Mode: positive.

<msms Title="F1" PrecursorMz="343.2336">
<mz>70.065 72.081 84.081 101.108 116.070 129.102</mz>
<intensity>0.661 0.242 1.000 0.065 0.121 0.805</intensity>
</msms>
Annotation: [M+H]+ of C16H30N4O4; a weak lead is Lys-Val-Pro, CC(C)C(NC(=O)C(N)CCCCN)C(=O)N1CCCC1C(=O)O or something close to it. Class: Carboxylic acids and derivatives. Confidence 0.50. Retention time: 700 s. Collision energy 50.
Structure candidates for C16H30N4O4 [M+H]+, most likely first: Lys-Val-Pro, CC(C)C(NC(=O)C(N)CCCCN)C(=O)N1CCCC1C(=O)O 38%; Val-Lys-Pro, CC(C)C(N)C(=O)NC(CCCCN)C(=O)N1CCCC1C(=O)O 3%; none of these 59%
Peaks: 129.102 C6H13N2O+; 116.070 C5H10NO2+; 101.108 C5H13N2+; 84.081 C5H10N+; 72.081 C4H10N+; 70.065 C4H8N+

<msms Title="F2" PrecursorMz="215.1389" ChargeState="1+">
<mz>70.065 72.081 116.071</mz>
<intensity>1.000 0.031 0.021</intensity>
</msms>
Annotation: [M+H]+ of C10H18N2O3; probably H-Pro-Val-OH, CC(C)C(NC(=O)C1CCCN1)C(=O)O or a near isomer. Class: Carboxylic acids and derivatives. Confidence 0.78. Retention time: 701 s. Collision energy 50.
Structure candidates for C10H18N2O3 [M+H]+, most likely first: H-Pro-Val-OH, CC(C)C(NC(=O)C1CCCN1)C(=O)O 78%; none of these 22%
Peaks: 70.065 C4H8N+

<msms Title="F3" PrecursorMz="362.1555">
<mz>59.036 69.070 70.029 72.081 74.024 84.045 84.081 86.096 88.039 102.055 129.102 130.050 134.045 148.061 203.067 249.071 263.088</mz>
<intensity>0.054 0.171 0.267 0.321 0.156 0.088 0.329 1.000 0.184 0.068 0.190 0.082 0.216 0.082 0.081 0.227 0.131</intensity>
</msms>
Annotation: [M+H]+ of C14H23N3O8; a weak lead is Leu-Asp-Asp, CC(C)CC(N)C(=O)NC(CC(=O)O)C(=O)NC(CC(=O)O)C(=O)O or something close to it. Confidence 0.51. Retention time: 701 s. Collision energy 50.
Structure candidates for C14H23N3O8 [M+H]+, most likely first: Ile-Asp-Asp, CCC(C)C(N)C(=O)NC(CC(=O)O)C(=O)NC(CC(=O)O)C(=O)O 7%; Leu-Asp-Asp, CC(C)CC(N)C(=O)NC(CC(=O)O)C(=O)NC(CC(=O)O)C(=O)O 5%; none of these 88%
Peaks: 263.088 C9H15N2O7+ loss of C5H9NO; 249.071 C8H13N2O7+; 148.061 C5H10NO4+; 134.045 C4H8NO4+; 130.050 C5H8NO3+; 129.102 C6H13N2O+; 102.055 C4H8NO2+; 88.039 C3H6NO2+; 86.096 C5H12N+; 84.081 C5H10N+; 84.045 C4H6NO+; 74.024 C2H4NO2+; 72.081 C4H10N+; 70.029 C3H4NO+; 69.070 C5H9+

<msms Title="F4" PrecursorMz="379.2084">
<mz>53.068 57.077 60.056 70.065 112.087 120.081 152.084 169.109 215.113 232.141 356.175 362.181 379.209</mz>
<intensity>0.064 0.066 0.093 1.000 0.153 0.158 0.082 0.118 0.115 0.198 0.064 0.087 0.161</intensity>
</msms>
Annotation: [M+H]+ of C17H26N6O4; a weak lead is Arg-Gly-Phe, NC(N)=NCCCC(N)C(=O)NCC(=O)NC(Cc1ccccc1)C(=O)O or something close to it. Class: Polypeptides. Confidence 0.66. Retention time: 700 s. Collision energy 50.
Structure candidates for C17H26N6O4 [M+H]+, most likely first: Arg-Gly-Phe, NC(N)=NCCCC(N)C(=O)NCC(=O)NC(Cc1ccccc1)C(=O)O 66%; none of these 34%
Peaks: 379.209 C17H27N6O4+ (precursor); 362.181 C17H24N5O4+ loss of NH3; 232.141 C8H18N5O3+; 215.113 C8H15N4O3+; 169.109 C7H13N4O+; 120.081 C8H10N+; 112.087 C5H10N3+; 70.065 C4H8N+

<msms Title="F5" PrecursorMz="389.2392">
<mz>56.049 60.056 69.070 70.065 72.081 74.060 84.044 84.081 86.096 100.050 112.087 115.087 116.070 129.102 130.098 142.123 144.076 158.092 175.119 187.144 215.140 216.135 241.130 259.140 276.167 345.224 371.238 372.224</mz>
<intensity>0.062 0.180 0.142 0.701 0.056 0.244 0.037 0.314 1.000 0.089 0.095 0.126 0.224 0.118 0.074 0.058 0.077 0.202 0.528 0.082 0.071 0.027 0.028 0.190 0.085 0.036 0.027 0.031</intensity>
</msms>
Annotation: Ion C17H33N4O6+, likely [M+H]+ of C17H32N4O6; structure open. Class: Polypeptides. This scan alone may not settle the call. Confidence 0.93. The spectrum may be mixed. Retention time: 700 s. Collision energy 50.
Structure candidates for C17H32N4O6 [M+H]+, most likely first: Lys-Ile-Glu, CCC(C)C(NC(=O)C(N)CCCCN)C(=O)NC(CCC(=O)O)C(=O)O 27%; Lys-Leu-Glu, CC(C)CC(NC(=O)C(N)CCCCN)C(=O)NC(CCC(=O)O)C(=O)O 10%; none of these 63%
Peaks: 259.140 C10H19N4O4+; 215.140 C10H19N2O3+; 187.144 C9H19N2O2+; 175.119 C6H15N4O2+; 158.092 C6H12N3O2+; 144.076 C5H10N3O2+; 142.123 C8H16NO+; 130.098 C5H12N3O+; 129.102 C6H13N2O+; 116.070 C5H10NO2+; 115.087 C5H11N2O+; 112.087 C5H10N3+; 100.050 C3H6N3O+; 86.096 C5H12N+; 84.081 C5H10N+; 74.060 C3H8NO+; 72.081 C4H10N+; 70.065 C4H8N+; 69.070 C5H9+; 56.049 C3H6N+

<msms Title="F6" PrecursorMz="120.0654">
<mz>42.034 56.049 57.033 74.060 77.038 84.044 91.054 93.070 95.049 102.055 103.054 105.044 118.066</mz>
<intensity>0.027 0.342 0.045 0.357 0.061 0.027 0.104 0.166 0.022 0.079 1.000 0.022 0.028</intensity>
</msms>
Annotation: Ion C4H10NO3+, likely [M+H]+ of C4H9NO3; structure open. Retention time: 701 s. Collision energy 50.

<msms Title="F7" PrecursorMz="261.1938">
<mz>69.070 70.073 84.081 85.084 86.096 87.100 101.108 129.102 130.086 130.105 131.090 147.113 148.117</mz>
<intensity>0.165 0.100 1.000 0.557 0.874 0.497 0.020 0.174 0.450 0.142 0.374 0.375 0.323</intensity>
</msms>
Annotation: Fragments with one fitting formula: 147.113 C6H15N2O2+, 130.086 C6H12NO2+, 129.102 C6H13N2O+, 86.096 C5H12N+, 84.081 C5H10N+, 69.070 C5H9+. Often a marker: 86.096 (leucine or isoleucine immonium), 84.081 (lysine or pipecolate immonium); isomers are possible. Formula: undetermined. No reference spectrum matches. The spectrum may be mixed. Retention time: 700 s. Collision energy 50.

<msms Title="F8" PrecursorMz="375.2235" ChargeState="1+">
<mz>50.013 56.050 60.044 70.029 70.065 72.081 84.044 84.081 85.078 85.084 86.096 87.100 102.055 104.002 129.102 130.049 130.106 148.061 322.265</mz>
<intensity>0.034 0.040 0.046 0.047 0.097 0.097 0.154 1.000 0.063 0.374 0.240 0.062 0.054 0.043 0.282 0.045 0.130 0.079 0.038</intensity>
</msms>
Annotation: Ion C16H31N4O6+, likely [M+H]+ of C16H30N4O6; structure open. Confidence 0.86. Retention time: 700 s. Collision energy 50.
Peaks: 148.061 C5H10NO4+; 130.049 C5H8NO3+; 129.102 C6H13N2O+; 102.055 C4H8NO2+; 86.096 C5H12N+; 84.081 C5H10N+; 84.044 C4H6NO+; 72.081 C4H10N+; 70.065 C4H8N+; 70.029 C3H4NO+; 60.044 C2H6NO+

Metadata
Sample origin: Escherichia coli
Instrument: Thermo Orbitrap Exploris 240
Dose: 4x MIC
Time: 4 h
Material: culture supernatant
Strain: clinical isolate
Data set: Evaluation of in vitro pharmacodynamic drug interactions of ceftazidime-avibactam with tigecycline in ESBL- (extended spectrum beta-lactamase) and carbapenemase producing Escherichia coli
